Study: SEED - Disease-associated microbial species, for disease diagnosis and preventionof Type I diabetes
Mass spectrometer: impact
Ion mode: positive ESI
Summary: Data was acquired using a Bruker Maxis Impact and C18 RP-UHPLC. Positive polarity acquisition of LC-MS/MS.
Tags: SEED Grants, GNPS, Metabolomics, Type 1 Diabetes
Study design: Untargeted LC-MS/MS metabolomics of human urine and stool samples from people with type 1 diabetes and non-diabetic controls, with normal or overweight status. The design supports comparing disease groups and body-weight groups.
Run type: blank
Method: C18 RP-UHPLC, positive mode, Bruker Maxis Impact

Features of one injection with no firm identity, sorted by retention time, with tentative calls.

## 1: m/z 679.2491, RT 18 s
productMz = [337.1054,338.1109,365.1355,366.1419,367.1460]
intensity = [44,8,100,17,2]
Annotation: Candidate ion formulas, none certain: C29H43O18+ (score 0.12, explains 100%). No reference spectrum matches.

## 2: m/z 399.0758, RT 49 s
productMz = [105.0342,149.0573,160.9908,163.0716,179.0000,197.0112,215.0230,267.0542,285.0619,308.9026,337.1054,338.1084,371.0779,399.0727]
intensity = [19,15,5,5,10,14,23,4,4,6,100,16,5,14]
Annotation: Candidate ion formulas, none certain: C18H15N4O5S+ (score 0.10, explains 86%). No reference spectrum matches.

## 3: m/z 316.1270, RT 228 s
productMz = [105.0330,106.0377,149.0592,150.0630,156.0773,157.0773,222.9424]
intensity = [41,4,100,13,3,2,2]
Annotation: [M+H]+ of C18H18O5, probably Diethylene glycol dibenzoate, O=C(OCCOCCOC(=O)c1ccccc1)c1ccccc1. The selected precursor is its M+1 isotope peak. (p = 0.83)

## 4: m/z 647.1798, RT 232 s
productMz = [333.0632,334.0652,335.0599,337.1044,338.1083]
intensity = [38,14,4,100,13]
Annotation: Candidate ion formulas, none certain: C27H35O18+ (score 0.32, explains 96%); C34H31O13+ (score 0.13, explains 96%). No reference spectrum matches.

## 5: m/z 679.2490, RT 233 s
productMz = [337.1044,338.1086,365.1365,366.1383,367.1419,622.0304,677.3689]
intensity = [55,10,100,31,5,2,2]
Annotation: Candidate ion formulas, none certain: C29H43O18+ (score 0.20, explains 91%). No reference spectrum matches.

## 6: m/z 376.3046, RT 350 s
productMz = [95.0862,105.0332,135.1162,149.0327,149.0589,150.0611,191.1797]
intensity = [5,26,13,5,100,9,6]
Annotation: Ion formula probably C20H42NO5+. This ion alone may not settle the call. (p = 0.65).
Fragment ions: 95.0862 C7H11+; 105.0332 C7H5O+; 135.1162 C10H15+; 149.0589 C9H9O2+; 191.1797 C14H23+

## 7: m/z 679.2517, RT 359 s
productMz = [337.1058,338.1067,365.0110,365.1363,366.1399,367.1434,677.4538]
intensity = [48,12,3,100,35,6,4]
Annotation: Candidate ion formulas, none certain: C40H39O10+ (score 0.11, explains 94%). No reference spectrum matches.

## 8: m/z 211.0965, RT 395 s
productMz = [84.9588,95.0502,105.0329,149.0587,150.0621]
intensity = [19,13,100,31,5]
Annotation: Likely formula C11H14O4 ([M+H]+, ion C11H15O4+). Class: Benzene and substituted derivatives. (p = 0.88).
Structure candidates for C11H14O4 [M+H]+, most likely first: 2-(2-Hydroxyethoxy)ethyl benzoate, O=C(OCCOCCO)c1ccccc1: 0.47; 2-(methoxymethoxy)ethyl benzoate, COCOCCOC(=O)c1ccccc1: 0.04; 2-(1-hydroxyethoxy)ethyl benzoate, CC(O)OCCOC(=O)c1ccccc1: 0.03; other: 0.46
Fragment ions: 95.0502 C6H7O+; 105.0329 C7H5O+; 149.0587 C9H9O2+

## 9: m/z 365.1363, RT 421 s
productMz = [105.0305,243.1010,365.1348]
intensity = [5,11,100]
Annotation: Ion formula probably C20H22NaO5+. (p = 0.63).
Structure candidates for C20H22O5 [M+Na]+, most likely first: Di(propylene glycol) dibenzoate, CC(COCC(C)OC(=O)c1ccccc1)OC(=O)c1ccccc1: 0.14; 2-(2-benzoyloxypropoxy)propyl benzoate, CC(COC(=O)c1ccccc1)OCC(C)OC(=O)c1ccccc1: 0.09; 3-(3-benzoyloxypropoxy)propyl benzoate, O=C(OCCCOCCCOC(=O)c1ccccc1)c1ccccc1: 0.06; [2-(benzoyloxymethyl)-2-(hydroxymethyl)butyl] benzoate, CCC(CO)(COC(=O)c1ccccc1)COC(=O)c1ccccc1: 0.05; other: 0.66
Fragment ions: 105.0305 C5H6NaO+; 365.1348 C20H22NaO5+ (precursor)

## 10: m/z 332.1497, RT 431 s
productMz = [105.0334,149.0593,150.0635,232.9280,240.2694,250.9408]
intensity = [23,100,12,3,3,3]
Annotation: [M+NH4]+ of C18H18O5; probably Diethylene glycol dibenzoate, O=C(OCCOCCOC(=O)c1ccccc1)c1ccccc1 or a near isomer. Class: Benzene and substituted derivatives. (p = 0.89).
Structure candidates for C18H18O5 [M+NH4]+, most likely first: Diethylene glycol dibenzoate, O=C(OCCOCCOC(=O)c1ccccc1)c1ccccc1: 0.49; other: 0.51
Fragment ions: 105.0334 C7H5O+; 149.0593 C9H9O2+

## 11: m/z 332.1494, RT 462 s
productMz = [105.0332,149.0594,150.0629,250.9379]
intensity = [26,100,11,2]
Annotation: [M+NH4]+ of C18H18O5; probably Diethylene glycol dibenzoate, O=C(OCCOCCOC(=O)c1ccccc1)c1ccccc1 or a near isomer. Class: Benzene and substituted derivatives. (p = 0.89).
Structure candidates for C18H18O5 [M+NH4]+, most likely first: Diethylene glycol dibenzoate, O=C(OCCOCCOC(=O)c1ccccc1)c1ccccc1: 0.49; other: 0.51
Fragment ions: 105.0332 C7H5O+; 149.0594 C9H9O2+

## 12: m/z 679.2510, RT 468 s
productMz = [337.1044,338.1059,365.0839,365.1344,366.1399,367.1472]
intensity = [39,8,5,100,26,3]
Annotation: Candidate ion formulas, none certain: C40H39O10+ (score 0.08, explains 100%). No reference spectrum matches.

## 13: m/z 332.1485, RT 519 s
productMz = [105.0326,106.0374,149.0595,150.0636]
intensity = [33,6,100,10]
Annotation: [M+NH4]+ of C18H18O5; probably Diethylene glycol dibenzoate, O=C(OCCOCCOC(=O)c1ccccc1)c1ccccc1 or a near isomer. Class: Benzene and substituted derivatives. (p = 0.89).
Structure candidates for C18H18O5 [M+NH4]+, most likely first: Diethylene glycol dibenzoate, O=C(OCCOCCOC(=O)c1ccccc1)c1ccccc1: 0.49; other: 0.51
Fragment ions: 105.0326 C7H5O+; 149.0595 C9H9O2+

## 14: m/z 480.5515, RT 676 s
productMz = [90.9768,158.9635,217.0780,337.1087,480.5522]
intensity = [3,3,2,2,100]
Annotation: The ion is C33H70N+. A better scan would help confirm this.

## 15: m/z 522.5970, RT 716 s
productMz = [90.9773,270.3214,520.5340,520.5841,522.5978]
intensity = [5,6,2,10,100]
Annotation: The ion is C36H76N+.

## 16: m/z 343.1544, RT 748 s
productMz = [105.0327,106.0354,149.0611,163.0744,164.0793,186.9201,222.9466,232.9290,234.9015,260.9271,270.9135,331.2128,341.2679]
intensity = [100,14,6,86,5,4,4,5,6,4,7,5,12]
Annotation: Candidate ion formulas, none certain: C20H23O5+ (score 0.53, explains 46%). If C20H23O5+: peaks explained: 163.0744 C10H11O2+, 149.0611 C9H9O2+, 105.0327 C7H5O+. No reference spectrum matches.
